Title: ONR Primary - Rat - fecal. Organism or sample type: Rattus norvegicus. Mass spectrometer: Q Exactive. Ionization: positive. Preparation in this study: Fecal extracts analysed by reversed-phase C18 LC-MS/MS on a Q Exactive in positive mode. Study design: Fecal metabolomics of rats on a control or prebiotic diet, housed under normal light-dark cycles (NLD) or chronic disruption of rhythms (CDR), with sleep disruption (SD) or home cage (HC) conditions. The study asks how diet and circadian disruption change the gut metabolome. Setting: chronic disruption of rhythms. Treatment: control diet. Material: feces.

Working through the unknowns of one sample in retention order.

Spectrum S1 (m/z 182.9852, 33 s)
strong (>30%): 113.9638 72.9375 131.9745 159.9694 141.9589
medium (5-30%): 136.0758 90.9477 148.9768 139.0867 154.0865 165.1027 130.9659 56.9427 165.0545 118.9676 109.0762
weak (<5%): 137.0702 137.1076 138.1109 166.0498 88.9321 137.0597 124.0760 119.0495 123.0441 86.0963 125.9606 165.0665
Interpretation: Likely iron adduct ion: FeC5H7N2O2+.

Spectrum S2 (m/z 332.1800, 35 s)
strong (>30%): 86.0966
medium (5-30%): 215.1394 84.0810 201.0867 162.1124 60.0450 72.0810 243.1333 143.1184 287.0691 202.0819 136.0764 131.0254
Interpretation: Ion C14H26N3O6+, likely [M+H]+ of C14H25N3O6; structure open.
Peak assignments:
  243.1333: C11H19N2O4+ (loss of C3H7NO2)
  215.1394: C10H19N2O3+
  202.0819: C7H12N3O4+
  201.0867: C8H13N2O4+
  162.1124: C7H16NO3+
  143.1184: C7H15N2O+
  136.0764: C8H10NO+
  86.0966: C5H12N+
  84.0810: C5H10N+
  72.0810: C4H10N+
  60.0450: C2H6NO+

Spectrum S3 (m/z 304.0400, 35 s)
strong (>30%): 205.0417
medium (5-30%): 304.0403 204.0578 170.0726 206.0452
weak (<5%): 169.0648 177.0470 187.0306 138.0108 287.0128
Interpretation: Likely calcium adduct ion: CaC17H12O3+.

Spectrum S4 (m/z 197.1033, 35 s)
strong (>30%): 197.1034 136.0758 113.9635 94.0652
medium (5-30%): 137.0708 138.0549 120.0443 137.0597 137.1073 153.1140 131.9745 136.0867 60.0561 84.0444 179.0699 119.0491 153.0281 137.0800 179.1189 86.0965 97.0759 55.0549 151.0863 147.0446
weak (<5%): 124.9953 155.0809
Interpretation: Ion C8H13N4O2+, likely [M+H]+ of C8H12N4O2; structure open.
Ranked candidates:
  4-carbamimidamidobenzoic acid, N=C(N)Nc1ccc(C(=O)O)cc1 as [M+NH4]+, p=11%
  C#CNC(C=CCN=C(N)N)C(=O)O as [M+H]+, p=5%
  C#CC(N)(C=CCN=C(N)N)C(=O)O as [M+H]+, p=3%
  none of these, p=81%
Peak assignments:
  197.1034: C8H13N4O2+ (precursor)
  179.0699: C8H9N3O2+•
  155.0809: C7H11N2O2+ (loss of CH2N2)
  153.1140: C7H13N4+ (loss of CO2)
  138.0549: C7H8NO2+ (loss of CH5N3)
  137.0708: C7H9N2O+ (loss of CH4N2O)
  136.0867: C7H10N3+ (loss of CH3NO2)
  120.0443: C7H6NO+ (loss of CH7N3O)
  97.0759: C5H9N2+
  94.0652: C6H8N+
  86.0965: C5H12N+
  84.0444: C4H6NO+
  55.0549: C4H7+

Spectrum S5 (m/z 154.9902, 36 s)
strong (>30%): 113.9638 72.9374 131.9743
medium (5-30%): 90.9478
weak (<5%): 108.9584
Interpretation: Likely inorganic or metal-containing ion.

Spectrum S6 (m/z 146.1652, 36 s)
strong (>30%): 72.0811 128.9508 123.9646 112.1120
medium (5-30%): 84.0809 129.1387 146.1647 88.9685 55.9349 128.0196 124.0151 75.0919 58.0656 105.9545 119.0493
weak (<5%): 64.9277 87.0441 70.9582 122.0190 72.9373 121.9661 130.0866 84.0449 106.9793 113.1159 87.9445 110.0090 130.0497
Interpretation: Likely spermidine, NCCCCNCCCN (C7H19N3, [M+H]+). Some main peaks are unassigned, so the spectrum may be mixed.

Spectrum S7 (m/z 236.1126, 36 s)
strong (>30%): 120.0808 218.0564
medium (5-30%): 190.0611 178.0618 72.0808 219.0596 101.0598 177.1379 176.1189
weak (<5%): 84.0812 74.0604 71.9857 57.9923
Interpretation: Tentative composition C9H18NO6+. This scan alone may not settle the call.

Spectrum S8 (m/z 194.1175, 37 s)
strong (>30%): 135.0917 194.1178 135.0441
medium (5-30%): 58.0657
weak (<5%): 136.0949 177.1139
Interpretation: Tentative composition C11H16NO2+. Some main peaks are unassigned, so the spectrum may be mixed.

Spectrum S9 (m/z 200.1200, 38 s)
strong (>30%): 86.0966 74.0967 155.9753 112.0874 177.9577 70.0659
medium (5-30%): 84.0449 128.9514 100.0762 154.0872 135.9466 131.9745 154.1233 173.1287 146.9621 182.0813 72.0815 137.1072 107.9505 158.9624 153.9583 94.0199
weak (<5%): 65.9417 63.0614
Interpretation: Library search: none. No formula scored well. By mass alone: 137.1072 C8H13N2+, 86.0966 C5H12N+, 74.0967 C4H12N+, 72.0815 C4H10N+, 70.0659 C4H8N+. Possible markers: 86.0966 (leucine or isoleucine immonium), 70.0659 (proline immonium).

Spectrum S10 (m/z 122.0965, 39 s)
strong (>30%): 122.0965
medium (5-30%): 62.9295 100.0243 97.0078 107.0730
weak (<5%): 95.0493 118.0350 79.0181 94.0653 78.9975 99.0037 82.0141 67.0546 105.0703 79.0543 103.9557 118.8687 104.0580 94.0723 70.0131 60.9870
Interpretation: The ion is C8H12N+.

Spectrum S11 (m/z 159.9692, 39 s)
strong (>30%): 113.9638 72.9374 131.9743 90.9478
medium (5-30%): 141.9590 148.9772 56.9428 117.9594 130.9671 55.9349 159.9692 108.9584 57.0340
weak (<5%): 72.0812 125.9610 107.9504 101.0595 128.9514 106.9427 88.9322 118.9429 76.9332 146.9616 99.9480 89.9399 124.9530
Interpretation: Likely inorganic or metal-containing ion.

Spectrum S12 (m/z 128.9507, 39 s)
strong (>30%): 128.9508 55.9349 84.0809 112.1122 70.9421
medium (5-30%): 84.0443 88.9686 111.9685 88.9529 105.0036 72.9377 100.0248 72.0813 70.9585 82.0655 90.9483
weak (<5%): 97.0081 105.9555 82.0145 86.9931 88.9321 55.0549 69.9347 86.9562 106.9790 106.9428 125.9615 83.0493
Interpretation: Likely inorganic or metal-containing ion.

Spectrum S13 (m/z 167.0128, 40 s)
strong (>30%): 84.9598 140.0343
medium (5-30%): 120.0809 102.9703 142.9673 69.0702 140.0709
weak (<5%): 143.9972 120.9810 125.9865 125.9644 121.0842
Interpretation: Likely calcium adduct ion: CaC5H7N2O2+.

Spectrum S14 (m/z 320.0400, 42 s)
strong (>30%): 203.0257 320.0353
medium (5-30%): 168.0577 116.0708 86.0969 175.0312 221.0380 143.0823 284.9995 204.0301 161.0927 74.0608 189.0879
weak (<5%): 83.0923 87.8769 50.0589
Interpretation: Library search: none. No formula scored well. By mass alone: 116.0708 C5H10NO2+, 86.0969 C5H12N+, 74.0608 C3H8NO+.

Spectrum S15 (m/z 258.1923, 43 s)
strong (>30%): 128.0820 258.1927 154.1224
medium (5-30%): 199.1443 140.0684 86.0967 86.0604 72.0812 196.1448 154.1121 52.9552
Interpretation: Ion C11H24N5O2+, likely [M+H]+ of C11H23N5O2; structure open. Likely class: Carboxylic acids and derivatives.
Ranked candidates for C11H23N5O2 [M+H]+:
  CC(C)CC(NC(=O)CCCN=C(N)N)C(N)=O (in silico), p=12%
  CCC(C)C(NC(=O)CCCN=C(N)N)C(N)=O (in silico), p=5%
  none of these, p=83%
Peak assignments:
  258.1927: C11H24N5O2+ (precursor)
  199.1443: C10H19N2O2+ (loss of CH5N3)
  196.1448: C10H18N3O+ (loss of CH6N2O)
  154.1224: C9H16NO+
  140.0684: C5H8N4O+•
  128.0820: C5H10N3O+
  86.0967: C5H12N+
  86.0604: C4H8NO+
  72.0812: C4H10N+

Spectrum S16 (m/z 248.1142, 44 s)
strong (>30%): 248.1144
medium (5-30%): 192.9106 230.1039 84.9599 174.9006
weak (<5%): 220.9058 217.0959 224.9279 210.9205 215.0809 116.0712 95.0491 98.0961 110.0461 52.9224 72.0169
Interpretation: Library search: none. No formula scored well. Precursor loses H2O to 230.1039, C5H8O4 to 116.0712. By mass alone: 116.0712 C5H10NO2+, 98.0961 C6H12N+, 95.0491 C6H7O+.

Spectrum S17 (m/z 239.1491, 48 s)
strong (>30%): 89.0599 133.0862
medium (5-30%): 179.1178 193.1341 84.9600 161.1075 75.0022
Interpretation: Likely pentaethylene glycol, OCCOCCOCCOCCOCCO (C10H22O6, [M+H]+). Likely class: Organooxygen compounds.
Ranked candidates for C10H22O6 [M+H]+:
  pentaethylene glycol, OCCOCCOCCOCCOCCO, p=86%
  none of these, p=14%
Peak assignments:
  133.0862: C6H13O3+ from *CCOCCOCCO
  89.0599: C4H9O2+ from *CCOCCO

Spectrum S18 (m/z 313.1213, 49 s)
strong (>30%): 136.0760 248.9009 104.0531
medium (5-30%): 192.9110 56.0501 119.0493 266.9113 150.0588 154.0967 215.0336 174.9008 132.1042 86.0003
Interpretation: Ion C14H21N2O4S+, likely [M+H]+ of C14H20N2O4S; structure open. Likely class: Carboxylic acids and derivatives. This scan alone may not settle the call.
Ranked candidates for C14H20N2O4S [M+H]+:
  Tyr-Met, CSCCC(NC(=O)C(N)Cc1ccc(O)cc1)C(=O)O, p=8%
  Methionyl-tyrosine, CSCCC(N)C(=O)NC(Cc1ccc(O)cc1)C(=O)O, p=8%
  none of these, p=84%
Peak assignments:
  150.0588: C5H12NO2S+
  136.0760: C8H10NO+
  119.0493: C8H7O+
  104.0531: C4H10NS+
  56.0501: C3H6N+

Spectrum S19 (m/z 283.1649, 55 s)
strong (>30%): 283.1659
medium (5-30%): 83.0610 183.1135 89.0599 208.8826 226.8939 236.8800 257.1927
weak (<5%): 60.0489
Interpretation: Tentative composition C14H23N2O4+. This ion alone may not settle the call.
Peak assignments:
  283.1659: C14H23N2O4+ (precursor)
  183.1135: C9H15N2O2+
  83.0610: C4H7N2+
